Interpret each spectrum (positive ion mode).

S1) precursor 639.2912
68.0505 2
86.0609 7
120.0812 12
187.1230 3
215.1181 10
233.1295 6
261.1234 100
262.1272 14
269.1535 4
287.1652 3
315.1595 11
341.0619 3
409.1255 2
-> By mass alone: 120.0812 C8H10N+, 86.0609 C4H8NO+. Formula: undetermined. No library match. RT = 2.7 min

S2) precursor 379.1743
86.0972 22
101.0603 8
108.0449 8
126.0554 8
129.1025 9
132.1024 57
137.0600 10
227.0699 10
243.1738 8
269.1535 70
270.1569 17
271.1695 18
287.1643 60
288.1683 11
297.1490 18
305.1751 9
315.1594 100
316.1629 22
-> Precursor loses CH2O2 + H2O to 315.1594. By mass alone: 132.1024 C6H14NO2+, 129.1025 C6H13N2O+, 126.0554 C6H8NO2+, 108.0449 C6H6NO+, 101.0603 C5H9O2+, 86.0972 C5H12N+. Formula: undetermined. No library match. RT = 2.7 min

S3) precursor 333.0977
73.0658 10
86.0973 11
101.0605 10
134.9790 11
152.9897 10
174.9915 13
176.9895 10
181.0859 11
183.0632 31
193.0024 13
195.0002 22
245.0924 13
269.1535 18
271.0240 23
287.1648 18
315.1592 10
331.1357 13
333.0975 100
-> By mass alone: 101.0605 C5H9O2+, 86.0973 C5H12N+, 73.0658 C4H9O+. Formula: undetermined. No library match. RT = 2.7 min

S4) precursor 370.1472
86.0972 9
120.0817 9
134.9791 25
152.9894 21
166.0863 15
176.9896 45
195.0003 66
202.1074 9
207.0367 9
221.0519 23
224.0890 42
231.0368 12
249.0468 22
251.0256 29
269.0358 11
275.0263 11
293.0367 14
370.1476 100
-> Precursor loses C6H10O4 to 224.0890. By mass alone: 120.0817 C8H10N+, 86.0972 C5H12N+. Formula: undetermined. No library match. RT = 2.7 min

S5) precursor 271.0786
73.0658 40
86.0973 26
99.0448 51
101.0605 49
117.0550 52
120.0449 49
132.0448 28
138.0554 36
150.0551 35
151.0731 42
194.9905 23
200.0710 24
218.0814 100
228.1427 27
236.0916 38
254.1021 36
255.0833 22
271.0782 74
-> By mass alone: 138.0554 C7H8NO2+, 117.0550 C5H9O3+, 101.0605 C5H9O2+, 99.0448 C5H7O2+. Formula: undetermined. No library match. RT = 2.7 min

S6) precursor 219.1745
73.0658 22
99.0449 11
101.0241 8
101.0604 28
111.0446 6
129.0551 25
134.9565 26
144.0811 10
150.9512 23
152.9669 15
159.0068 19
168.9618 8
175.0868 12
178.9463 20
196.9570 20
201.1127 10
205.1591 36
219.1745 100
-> Formula: undetermined. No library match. RT = 2.7 min

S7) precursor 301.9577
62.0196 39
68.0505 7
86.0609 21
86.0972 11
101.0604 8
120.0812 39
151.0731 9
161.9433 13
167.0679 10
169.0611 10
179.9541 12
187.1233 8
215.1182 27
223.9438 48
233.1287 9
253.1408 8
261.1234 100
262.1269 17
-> By mass alone: 101.0604 C5H9O2+, 86.0972 C5H12N+, 86.0609 C4H8NO+. Formula: undetermined. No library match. RT = 2.7 min

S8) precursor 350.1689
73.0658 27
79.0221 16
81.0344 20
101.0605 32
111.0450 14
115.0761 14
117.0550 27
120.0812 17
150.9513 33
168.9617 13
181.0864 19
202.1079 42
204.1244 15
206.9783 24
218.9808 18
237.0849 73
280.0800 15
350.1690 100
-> By mass alone: 120.0812 C8H10N+, 117.0550 C5H9O3+, 115.0761 C6H11O2+, 111.0450 C6H7O2+, 101.0605 C5H9O2+, 81.0344 C5H5O+. Formula: undetermined. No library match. RT = 2.7 min

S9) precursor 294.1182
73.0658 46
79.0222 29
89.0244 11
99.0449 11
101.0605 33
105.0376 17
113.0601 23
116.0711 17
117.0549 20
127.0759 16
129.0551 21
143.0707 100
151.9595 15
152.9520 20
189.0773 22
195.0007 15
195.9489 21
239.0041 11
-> Likely formula C11H16O8 ([M+NH4]+, ion C11H20NO8+). Estimated probability 0.77. RT = 2.7 min.
Fragment ions: 143.0707 C7H11O3+ (loss of C4H9NO5) | 129.0551 C6H9O3+ (loss of C5H11NO5) | 127.0759 C7H11O2+ (loss of C4H9NO6) | 117.0549 C5H9O3+ (loss of C6H11NO5) | 113.0601 C6H9O2+ (loss of C5H11NO6) | 101.0605 C5H9O2+ (loss of C6H11NO6) | 99.0449 C5H7O2+ (loss of C6H13NO6) | 89.0244 C3H5O3+ | 73.0658 C4H9O+

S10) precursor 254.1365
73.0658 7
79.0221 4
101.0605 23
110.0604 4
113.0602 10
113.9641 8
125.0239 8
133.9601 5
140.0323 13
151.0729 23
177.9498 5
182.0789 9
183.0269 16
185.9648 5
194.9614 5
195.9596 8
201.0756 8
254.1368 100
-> By mass alone: 113.0602 C6H9O2+, 101.0605 C5H9O2+. Formula: undetermined. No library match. RT = 2.7 min

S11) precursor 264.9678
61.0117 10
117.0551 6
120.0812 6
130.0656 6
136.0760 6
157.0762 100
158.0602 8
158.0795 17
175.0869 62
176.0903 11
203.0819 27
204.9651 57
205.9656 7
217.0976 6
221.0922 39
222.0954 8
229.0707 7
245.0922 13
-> Formula: undetermined. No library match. RT = 2.7 min

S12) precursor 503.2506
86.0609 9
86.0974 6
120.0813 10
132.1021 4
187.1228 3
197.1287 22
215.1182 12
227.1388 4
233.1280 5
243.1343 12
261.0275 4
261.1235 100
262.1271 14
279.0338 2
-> By mass alone: 120.0813 C8H10N+, 86.0974 C5H12N+, 86.0609 C4H8NO+. Formula: undetermined. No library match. RT = 2.7 min

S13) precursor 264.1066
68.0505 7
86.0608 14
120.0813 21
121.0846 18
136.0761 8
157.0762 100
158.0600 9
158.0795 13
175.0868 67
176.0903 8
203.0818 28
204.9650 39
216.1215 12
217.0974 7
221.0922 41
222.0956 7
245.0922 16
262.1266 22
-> Tentative composition C10H18NO7+. A better scan would help confirm this. Much of the strong signal is not assigned to this ion. RT = 2.7 min

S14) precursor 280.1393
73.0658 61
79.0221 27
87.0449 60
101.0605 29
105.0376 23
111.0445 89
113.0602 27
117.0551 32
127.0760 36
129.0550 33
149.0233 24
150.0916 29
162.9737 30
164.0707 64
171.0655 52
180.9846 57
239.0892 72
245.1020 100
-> Tentative composition C11H22NO7+. A better scan would help confirm this. Estimated probability 0.86. RT = 2.7 min.
Fragment ions: 245.1020 C11H17O6+ (loss of H2O + NH3) | 171.0655 C8H11O4+ (loss of C3H11NO3) | 164.0707 C9H10NO2+ (loss of C2H12O5) | 150.0916 C9H12NO+ (loss of C2H10O6) | 149.0233 C8H5O3+ (loss of C3H17NO4) | 129.0550 C6H9O3+ (loss of C5H13NO4) | 127.0760 C7H11O2+ (loss of C4H11NO5) | 117.0551 C5H9O3+ (loss of C6H13NO4) | 113.0602 C6H9O2+ (loss of C5H13NO5) | 111.0445 C6H7O2+ (loss of C5H15NO5) | 101.0605 C5H9O2+ (loss of C6H13NO5) | 87.0449 C4H7O2+ (loss of C7H15NO5) | 73.0658 C4H9O+

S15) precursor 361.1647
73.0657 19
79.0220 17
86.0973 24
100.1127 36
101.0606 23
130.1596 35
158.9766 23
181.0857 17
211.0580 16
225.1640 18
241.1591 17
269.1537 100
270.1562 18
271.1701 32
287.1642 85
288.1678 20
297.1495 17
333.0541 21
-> Precursor loses CH2O2 + H2O to 297.1495, C2H2O3 to 287.1642. By mass alone: 130.1596 C8H20N+, 101.0606 C5H9O2+, 100.1127 C6H14N+, 86.0973 C5H12N+, 73.0657 C4H9O+. Formula: undetermined. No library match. RT = 2.7 min

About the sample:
Species: Fusarium fujikuroi
Instrument: Q Exactive
Sample metadata: material: culture extract; medium: low-nitrogen ICI medium (6 mM NH4NO3); treatment: conditioned medium of R. solanacearum GMI1000 (ralsolamycin producer)
Study: Fusarium
Tags: Co-Culture 10% ICI 100% ICI
